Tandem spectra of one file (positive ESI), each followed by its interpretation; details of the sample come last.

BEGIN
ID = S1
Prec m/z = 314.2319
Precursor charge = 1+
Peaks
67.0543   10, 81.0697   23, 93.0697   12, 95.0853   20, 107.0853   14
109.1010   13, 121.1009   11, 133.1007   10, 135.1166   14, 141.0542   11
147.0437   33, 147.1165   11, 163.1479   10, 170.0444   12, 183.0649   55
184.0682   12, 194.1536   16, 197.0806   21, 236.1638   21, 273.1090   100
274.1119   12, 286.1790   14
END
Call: Composition C17H32NO4+; not identified further. Estimated probability 0.94. Elutes at 4.9 min.
Peak formulas, by exact mass: 67.0543 = C5H7+; 81.0697 = C6H9+; 93.0697 = C7H9+; 95.0853 = C7H11+; 107.0853 = C8H11+; 109.1010 = C8H13+; 121.1009 = C9H13+; 133.1007 = C10H13+; 135.1166 = C10H15+; 141.0542 = C7H9O3+; 147.0437 = C9H7O2+; 147.1165 = C11H15+; 163.1479 = C12H19+; 194.1536 = C12H20NO+; 236.1638 = C14H22NO2+ (loss of C3H10O2)

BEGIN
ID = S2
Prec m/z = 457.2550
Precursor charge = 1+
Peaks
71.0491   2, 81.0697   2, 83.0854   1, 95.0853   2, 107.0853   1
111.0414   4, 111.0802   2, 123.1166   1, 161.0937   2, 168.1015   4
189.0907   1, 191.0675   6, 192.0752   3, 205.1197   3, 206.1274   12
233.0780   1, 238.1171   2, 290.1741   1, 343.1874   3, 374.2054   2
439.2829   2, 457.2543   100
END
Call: Likely formula C25H38O6 ([M+Na]+, ion C25H38NaO6+). Estimated probability 0.84. Elutes at 4.7 min.
Peak formulas, by exact mass: 71.0491 = C4H7O+; 81.0697 = C6H9+; 83.0854 = C6H11+; 95.0853 = C7H11+; 107.0853 = C8H11+; 111.0414 = C4H8NaO2+; 111.0802 = C7H11O+; 123.1166 = C9H15+; 161.0937 = C9H14NaO+; 189.0907 = C12H13O2+; 191.0675 = C9H12NaO3+; 205.1197 = C11H18NaO2+; 233.0780 = C11H14NaO4+; 343.1874 = C19H28NaO4+; 374.2054 = C20H31NaO5+•; 457.2543 = C25H38NaO6+ (precursor)

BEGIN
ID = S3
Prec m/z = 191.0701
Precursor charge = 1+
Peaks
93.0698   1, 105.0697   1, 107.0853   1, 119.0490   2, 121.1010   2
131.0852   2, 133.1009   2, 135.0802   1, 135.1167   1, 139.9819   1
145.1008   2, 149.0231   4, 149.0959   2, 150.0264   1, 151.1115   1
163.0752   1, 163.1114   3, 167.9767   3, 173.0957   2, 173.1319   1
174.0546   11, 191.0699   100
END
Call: Likely calcium adduct ion: CaC5H15N2O3+. Estimated probability 0.57. Elutes at 4.7 min.

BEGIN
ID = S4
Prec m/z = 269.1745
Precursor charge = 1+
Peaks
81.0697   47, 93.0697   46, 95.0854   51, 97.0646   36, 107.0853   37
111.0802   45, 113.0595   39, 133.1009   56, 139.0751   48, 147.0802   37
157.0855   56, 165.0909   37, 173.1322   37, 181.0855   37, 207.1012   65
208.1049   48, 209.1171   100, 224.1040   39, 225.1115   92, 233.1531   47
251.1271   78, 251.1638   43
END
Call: Precursor loses H2O to 251.1638, 2 H2O to 233.1531. By mass alone: 165.0909 C10H13O2+, 157.0855 C8H13O3+, 133.1009 C10H13+, 113.0595 C6H9O2+, 111.0802 C7H11O+, 107.0853 C8H11+, 97.0646 C6H9O+, 95.0854 C7H11+, 93.0697 C7H9+, 81.0697 C6H9+. Elutes at 4.7 min.

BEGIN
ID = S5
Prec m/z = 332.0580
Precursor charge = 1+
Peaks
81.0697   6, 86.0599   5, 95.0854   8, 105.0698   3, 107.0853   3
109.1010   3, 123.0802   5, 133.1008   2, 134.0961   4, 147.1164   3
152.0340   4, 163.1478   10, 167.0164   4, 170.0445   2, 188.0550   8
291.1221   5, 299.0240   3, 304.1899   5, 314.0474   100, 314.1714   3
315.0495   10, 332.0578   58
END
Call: Candidate ion formulas, none certain: C16H14NO5S+ (score 0.89, explains 68%). Top candidate: [M+H]+ of C16H13NO5S. Assuming C16H14NO5S+: fragment formulas: 314.0474 C16H12NO4S+, 167.0164 C8H7O2S+, 86.0599 C4H8NO+, 81.0697 C6H9+. Precursor loses H2O to 314.0474. Elutes at 4.6 min.

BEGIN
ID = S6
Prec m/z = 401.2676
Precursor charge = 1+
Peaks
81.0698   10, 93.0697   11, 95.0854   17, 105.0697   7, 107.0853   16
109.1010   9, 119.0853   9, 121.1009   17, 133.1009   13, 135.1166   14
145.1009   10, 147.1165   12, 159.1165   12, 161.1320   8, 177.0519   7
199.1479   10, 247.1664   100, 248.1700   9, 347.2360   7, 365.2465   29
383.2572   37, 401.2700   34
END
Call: Composition C25H37O4+; not identified further. Estimated probability 1.00. Elutes at 4.8 min.
Peak formulas, by exact mass: 81.0698 = C6H9+; 93.0697 = C7H9+; 95.0854 = C7H11+; 105.0697 = C8H9+; 107.0853 = C8H11+; 109.1010 = C8H13+; 119.0853 = C9H11+; 121.1009 = C9H13+; 133.1009 = C10H13+; 135.1166 = C10H15+; 145.1009 = C11H13+; 147.1165 = C11H15+; 159.1165 = C12H15+; 161.1320 = C12H17+; 199.1479 = C15H19+; 347.2360 = C25H31O+ (loss of 3 H2O); 365.2465 = C25H33O2+ (loss of 2 H2O); 383.2572 = C25H35O3+ (loss of H2O); 401.2700 = C25H37O4+ (precursor)

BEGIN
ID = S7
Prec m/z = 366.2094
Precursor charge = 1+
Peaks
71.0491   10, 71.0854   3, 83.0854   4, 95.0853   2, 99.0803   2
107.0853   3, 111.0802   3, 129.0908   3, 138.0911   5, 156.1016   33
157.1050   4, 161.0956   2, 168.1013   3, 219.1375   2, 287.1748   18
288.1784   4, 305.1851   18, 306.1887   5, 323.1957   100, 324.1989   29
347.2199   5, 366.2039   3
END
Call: By mass alone: 156.1016 C8H14NO2+, 138.0911 C8H12NO+, 71.0491 C4H7O+. Elutes at 4.8 min.

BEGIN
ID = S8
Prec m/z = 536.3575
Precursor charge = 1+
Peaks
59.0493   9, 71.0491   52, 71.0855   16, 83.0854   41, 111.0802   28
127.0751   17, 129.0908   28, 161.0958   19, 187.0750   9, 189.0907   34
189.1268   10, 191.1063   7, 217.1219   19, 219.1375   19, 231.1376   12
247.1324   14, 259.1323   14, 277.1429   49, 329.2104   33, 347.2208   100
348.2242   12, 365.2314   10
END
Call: Tentative composition C30H50NO7+. Estimated probability 0.56. Elutes at 4.8 min.
Peak formulas, by exact mass: 59.0493 = C3H7O+; 71.0491 = C4H7O+; 71.0855 = C5H11+; 83.0854 = C6H11+; 111.0802 = C7H11O+; 127.0751 = C7H11O2+; 129.0908 = C7H13O2+; 161.0958 = C11H13O+; 187.0750 = C12H11O2+; 189.0907 = C12H13O2+; 189.1268 = C13H17O+; 191.1063 = C12H15O2+; 217.1219 = C14H17O2+; 219.1375 = C14H19O2+; 231.1376 = C15H19O2+; 247.1324 = C15H19O3+; 259.1323 = C16H19O3+; 277.1429 = C16H21O4+; 329.2104 = C21H29O3+; 347.2208 = C21H31O4+; 365.2314 = C21H33O5+

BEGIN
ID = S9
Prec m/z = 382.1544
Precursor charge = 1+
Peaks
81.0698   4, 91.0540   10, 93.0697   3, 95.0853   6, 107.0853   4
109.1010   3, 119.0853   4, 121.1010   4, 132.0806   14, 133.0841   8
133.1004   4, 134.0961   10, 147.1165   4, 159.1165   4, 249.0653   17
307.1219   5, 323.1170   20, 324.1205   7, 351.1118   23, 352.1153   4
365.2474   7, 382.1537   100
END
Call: Likely Benzomalvin-A, CN1C(=O)c2ccccc2-n2c(nc3ccccc3c2=O)C1Cc1ccccc1 or a close isomer (C24H19N3O2, [M+H]+). Likely class: Pyrimidodiazepines. Estimated probability 0.84. Elutes at 4.8 min.
Peak formulas, by exact mass: 81.0698 = C6H9+; 91.0540 = C7H7+; 93.0697 = C7H9+; 95.0853 = C7H11+; 107.0853 = C8H11+; 119.0853 = C9H11+; 132.0806 = C9H10N+; 133.1004 = C10H13+; 134.0961 = C9H12N+; 249.0653 = C15H9N2O2+; 307.1219 = C22H15N2+ (loss of C2H5NO2); 323.1170 = C22H15N2O+ (loss of C2H5NO); 351.1118 = C23H15N2O2+ (loss of CH5N); 382.1537 = C24H20N3O2+ (precursor)
Structure candidates for C24H19N3O2 [M+H]+, most likely first: Benzomalvin-A, CN1C(=O)c2ccccc2-n2c(nc3ccccc3c2=O)C1Cc1ccccc1, p=0.41; not listed, p=0.59

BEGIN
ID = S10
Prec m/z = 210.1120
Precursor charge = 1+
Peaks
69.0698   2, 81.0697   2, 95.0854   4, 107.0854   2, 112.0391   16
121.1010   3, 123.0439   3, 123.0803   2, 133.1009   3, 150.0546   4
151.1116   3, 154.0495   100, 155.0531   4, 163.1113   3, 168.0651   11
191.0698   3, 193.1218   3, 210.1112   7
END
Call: Likely formula C11H15NO3 ([M+H]+, ion C11H16NO3+). Estimated probability 0.85. Elutes at 4.9 min.
Peak formulas, by exact mass: 112.0391 = C5H6NO2+ (loss of C6H10O); 154.0495 = C7H8NO3+ (loss of C4H8); 168.0651 = C8H10NO3+ (loss of C3H6); 210.1112 = C11H16NO3+ (precursor)

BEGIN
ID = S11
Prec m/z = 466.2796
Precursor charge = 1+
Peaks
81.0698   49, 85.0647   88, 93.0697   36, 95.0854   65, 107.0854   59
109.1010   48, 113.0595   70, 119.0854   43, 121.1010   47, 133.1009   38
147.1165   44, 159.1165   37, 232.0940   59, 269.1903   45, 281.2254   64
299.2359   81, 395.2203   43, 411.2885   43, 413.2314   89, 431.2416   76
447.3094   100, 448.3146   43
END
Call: Likely formula C25H36O7 ([M+NH4]+, ion C25H40NO7+). Estimated probability 0.94. Elutes at 4.7 min.
Peak formulas, by exact mass: 81.0698 = C6H9+; 85.0647 = C5H9O+; 93.0697 = C7H9+; 95.0854 = C7H11+; 107.0854 = C8H11+; 109.1010 = C8H13+; 113.0595 = C6H9O2+; 119.0854 = C9H11+; 121.1010 = C9H13+; 133.1009 = C10H13+; 147.1165 = C11H15+; 159.1165 = C12H15+; 269.1903 = C19H25O+; 281.2254 = C21H29+; 299.2359 = C21H31O+; 395.2203 = C25H31O4+ (loss of H9NO3); 413.2314 = C25H33O5+ (loss of 2 H2O + NH3); 431.2416 = C25H35O6+ (loss of H2O + NH3)

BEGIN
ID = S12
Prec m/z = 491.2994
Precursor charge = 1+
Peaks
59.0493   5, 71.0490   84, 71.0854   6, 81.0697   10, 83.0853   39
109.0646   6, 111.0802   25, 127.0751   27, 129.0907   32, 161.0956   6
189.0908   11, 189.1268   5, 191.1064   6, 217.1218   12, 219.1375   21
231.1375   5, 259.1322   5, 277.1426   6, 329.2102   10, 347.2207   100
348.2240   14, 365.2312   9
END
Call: Tentative composition C28H43O7+. Estimated probability 0.81. Elutes at 4.9 min.
Peak formulas, by exact mass: 59.0493 = C3H7O+; 71.0490 = C4H7O+; 71.0854 = C5H11+; 81.0697 = C6H9+; 83.0853 = C6H11+; 109.0646 = C7H9O+; 111.0802 = C7H11O+; 127.0751 = C7H11O2+; 129.0907 = C7H13O2+; 161.0956 = C11H13O+; 189.0908 = C12H13O2+; 189.1268 = C13H17O+; 191.1064 = C12H15O2+; 217.1218 = C14H17O2+; 219.1375 = C14H19O2+; 231.1375 = C15H19O2+; 259.1322 = C16H19O3+; 277.1426 = C16H21O4+; 329.2102 = C21H29O3+; 347.2207 = C21H31O4+; 365.2312 = C21H33O5+

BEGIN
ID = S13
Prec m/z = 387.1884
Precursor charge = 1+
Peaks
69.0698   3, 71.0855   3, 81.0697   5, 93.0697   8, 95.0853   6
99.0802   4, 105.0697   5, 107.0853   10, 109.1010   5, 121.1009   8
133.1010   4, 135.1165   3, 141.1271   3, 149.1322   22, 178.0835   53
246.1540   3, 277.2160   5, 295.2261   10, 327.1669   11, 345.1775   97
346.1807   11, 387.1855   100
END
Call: Candidate ion formulas, none certain: C19H28N2NaO5+ (score 0.09, explains 86%). Precursor loses C2H2O to 345.1775, C2H4O2 to 327.1669. By mass alone: 149.1322 C11H17+, 121.1009 C9H13+, 109.1010 C8H13+, 107.0853 C8H11+, 95.0853 C7H11+, 93.0697 C7H9+. Elutes at 4.8 min.

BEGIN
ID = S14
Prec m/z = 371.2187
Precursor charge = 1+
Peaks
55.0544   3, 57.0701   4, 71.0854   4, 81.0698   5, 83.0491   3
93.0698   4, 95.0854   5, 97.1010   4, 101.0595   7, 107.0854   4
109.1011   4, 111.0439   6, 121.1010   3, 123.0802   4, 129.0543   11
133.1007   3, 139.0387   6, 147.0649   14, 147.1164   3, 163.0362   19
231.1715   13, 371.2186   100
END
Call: Likely formula C21H32O4 ([M+Na]+, ion C21H32NaO4+). Estimated probability 0.87. Elutes at 4.8 min.
Peak formulas, by exact mass: 55.0544 = C4H7+; 57.0701 = C4H9+; 71.0854 = C5H11+; 81.0698 = C6H9+; 83.0491 = C5H7O+; 93.0698 = C7H9+; 95.0854 = C7H11+; 97.1010 = C7H13+; 101.0595 = C5H9O2+; 107.0854 = C8H11+; 109.1011 = C8H13+; 111.0439 = C6H7O2+; 121.1010 = C9H13+; 123.0802 = C8H11O+; 129.0543 = C6H9O3+; 133.1007 = C10H13+; 139.0387 = C7H7O3+; 147.0649 = C6H11O4+; 147.1164 = C11H15+; 163.0362 = C7H8NaO3+; 231.1715 = C14H24NaO+; 371.2186 = C21H32NaO4+ (precursor)

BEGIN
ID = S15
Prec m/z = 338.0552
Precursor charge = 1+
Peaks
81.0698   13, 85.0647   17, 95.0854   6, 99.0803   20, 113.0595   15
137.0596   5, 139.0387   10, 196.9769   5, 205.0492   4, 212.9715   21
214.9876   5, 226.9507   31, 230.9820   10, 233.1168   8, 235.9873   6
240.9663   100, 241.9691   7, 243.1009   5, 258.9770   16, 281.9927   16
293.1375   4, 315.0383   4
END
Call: Reads as inorganic or metal-containing ion. Estimated probability 0.80. Elutes at 4.7 min.

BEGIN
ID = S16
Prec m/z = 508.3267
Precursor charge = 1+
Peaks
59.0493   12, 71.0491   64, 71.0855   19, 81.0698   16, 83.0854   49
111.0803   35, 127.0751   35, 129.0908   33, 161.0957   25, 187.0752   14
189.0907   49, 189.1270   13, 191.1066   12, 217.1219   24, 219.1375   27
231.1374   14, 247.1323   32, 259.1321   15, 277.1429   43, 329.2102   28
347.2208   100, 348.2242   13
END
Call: Likely formula C28H42O7 ([M+NH4]+, ion C28H46NO7+). Estimated probability 0.83. Elutes at 4.8 min.
Peak formulas, by exact mass: 59.0493 = C3H7O+; 71.0491 = C4H7O+; 71.0855 = C5H11+; 81.0698 = C6H9+; 83.0854 = C6H11+; 111.0803 = C7H11O+; 127.0751 = C7H11O2+; 129.0908 = C7H13O2+; 161.0957 = C11H13O+; 187.0752 = C12H11O2+; 189.0907 = C12H13O2+; 189.1270 = C13H17O+; 191.1066 = C12H15O2+; 217.1219 = C14H17O2+; 219.1375 = C14H19O2+; 231.1374 = C15H19O2+; 247.1323 = C15H19O3+; 259.1321 = C16H19O3+; 277.1429 = C16H21O4+; 329.2102 = C21H29O3+; 347.2208 = C21H31O4+

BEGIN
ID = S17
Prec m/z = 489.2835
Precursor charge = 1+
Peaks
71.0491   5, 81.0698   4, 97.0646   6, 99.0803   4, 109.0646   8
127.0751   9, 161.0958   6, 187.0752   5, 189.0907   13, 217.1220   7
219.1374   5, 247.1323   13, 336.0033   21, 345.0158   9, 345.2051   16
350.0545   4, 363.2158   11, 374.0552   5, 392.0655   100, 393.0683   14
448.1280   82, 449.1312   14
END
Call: Tentative composition C28H41O7+. This scan alone may not settle the call. Much of the strong signal is not assigned to this ion. Elutes at 4.7 min.

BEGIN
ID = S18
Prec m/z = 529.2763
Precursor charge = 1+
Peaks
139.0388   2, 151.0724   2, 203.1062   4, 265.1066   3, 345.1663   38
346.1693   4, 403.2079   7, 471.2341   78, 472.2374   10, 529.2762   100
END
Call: Likely formula C28H42O8 ([M+Na]+, ion C28H42NaO8+). Estimated probability 0.78. Elutes at 4.7 min.
Peak formulas, by exact mass: 203.1062 = C13H15O2+; 345.1663 = C18H26NaO5+; 403.2079 = C21H32NaO6+; 471.2341 = C25H36NaO7+ (loss of C3H6O); 529.2762 = C28H42NaO8+ (precursor)

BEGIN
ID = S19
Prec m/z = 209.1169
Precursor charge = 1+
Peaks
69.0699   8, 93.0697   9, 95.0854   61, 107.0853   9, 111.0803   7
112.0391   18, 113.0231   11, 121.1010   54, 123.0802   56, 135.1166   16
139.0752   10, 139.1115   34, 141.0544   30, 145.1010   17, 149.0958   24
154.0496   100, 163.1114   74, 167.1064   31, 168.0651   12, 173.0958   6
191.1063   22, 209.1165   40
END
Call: Composition C12H17O3+; not identified further. Estimated probability 1.00. Elutes at 4.7 min.
Peak formulas, by exact mass: 69.0699 = C5H9+; 93.0697 = C7H9+; 95.0854 = C7H11+; 107.0853 = C8H11+; 111.0803 = C7H11O+ (loss of C5H6O2); 113.0231 = C5H5O3+ (loss of C7H12); 121.1010 = C9H13+ (loss of C3H4O3); 123.0802 = C8H11O+ (loss of C4H6O2); 135.1166 = C10H15+ (loss of C2H2O3); 139.0752 = C8H11O2+ (loss of C4H6O); 139.1115 = C9H15O+ (loss of C3H2O2); 141.0544 = C7H9O3+ (loss of C5H8); 145.1010 = C11H13+ (loss of CH2O2 + H2O); 149.0958 = C10H13O+ (loss of C2H4O2); 163.1114 = C11H15O+ (loss of CH2O2); 167.1064 = C10H15O2+ (loss of C2H2O); 173.0958 = C12H13O+ (loss of 2 H2O); 191.1063 = C12H15O2+ (loss of H2O); 209.1165 = C12H17O3+ (precursor)

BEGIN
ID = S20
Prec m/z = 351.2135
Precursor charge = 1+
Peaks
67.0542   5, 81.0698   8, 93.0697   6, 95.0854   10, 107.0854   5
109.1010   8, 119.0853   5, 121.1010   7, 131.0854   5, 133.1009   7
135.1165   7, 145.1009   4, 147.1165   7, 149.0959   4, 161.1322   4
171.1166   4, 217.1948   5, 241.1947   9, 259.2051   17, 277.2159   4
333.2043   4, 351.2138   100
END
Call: Likely formula C18H32O5 ([M+Na]+, ion C18H32NaO5+). Estimated probability 0.85. Elutes at 4.7 min.
Peak formulas, by exact mass: 67.0542 = C5H7+; 81.0698 = C6H9+; 93.0697 = C7H9+; 95.0854 = C7H11+; 107.0854 = C8H11+; 109.1010 = C8H13+; 119.0853 = C9H11+; 121.1010 = C9H13+; 131.0854 = C10H11+; 133.1009 = C10H13+; 135.1165 = C10H15+; 145.1009 = C11H13+; 147.1165 = C11H15+; 149.0959 = C10H13O+; 161.1322 = C12H17+; 171.1166 = C13H15+; 217.1948 = C16H25+; 259.2051 = C18H27O+ (loss of H5NaO4); 277.2159 = C18H29O2+ (loss of H3NaO3); 351.2138 = C18H32NaO5+ (precursor)

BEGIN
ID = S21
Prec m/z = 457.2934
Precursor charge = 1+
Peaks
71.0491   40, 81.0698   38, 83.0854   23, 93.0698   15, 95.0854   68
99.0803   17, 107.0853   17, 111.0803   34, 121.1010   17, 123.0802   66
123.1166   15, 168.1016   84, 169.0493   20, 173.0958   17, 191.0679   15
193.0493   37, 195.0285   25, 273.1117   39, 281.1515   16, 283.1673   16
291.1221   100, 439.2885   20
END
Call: Tentative composition C28H41O5+. Estimated probability 0.65. Elutes at 4.8 min.
Peak formulas, by exact mass: 71.0491 = C4H7O+; 81.0698 = C6H9+; 83.0854 = C6H11+; 93.0698 = C7H9+; 95.0854 = C7H11+; 99.0803 = C6H11O+; 107.0853 = C8H11+; 111.0803 = C7H11O+; 121.1010 = C9H13+; 123.0802 = C8H11O+; 123.1166 = C9H15+; 169.0493 = C8H9O4+; 173.0958 = C12H13O+; 193.0493 = C10H9O4+; 195.0285 = C9H7O5+; 273.1117 = C16H17O4+; 291.1221 = C16H19O5+

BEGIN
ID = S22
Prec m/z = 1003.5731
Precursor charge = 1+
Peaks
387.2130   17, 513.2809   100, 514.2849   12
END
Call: Tentative composition C56H84NaO14+. Estimated probability 0.67. Elutes at 4.8 min.
Peak formulas, by exact mass: 387.2130 = C21H32NaO5+; 513.2809 = C28H42NaO7+

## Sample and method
Sample origin: Alternaria
MS platform: Q Exactive
Study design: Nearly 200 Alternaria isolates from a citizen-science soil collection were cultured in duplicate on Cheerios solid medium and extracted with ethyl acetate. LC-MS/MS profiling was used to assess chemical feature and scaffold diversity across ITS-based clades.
Extract: ethyl acetate
Material: fungal culture extract
Time: 3 weeks
Method: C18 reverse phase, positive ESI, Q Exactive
Data set: Chemical and Genetic Fungal Diversity
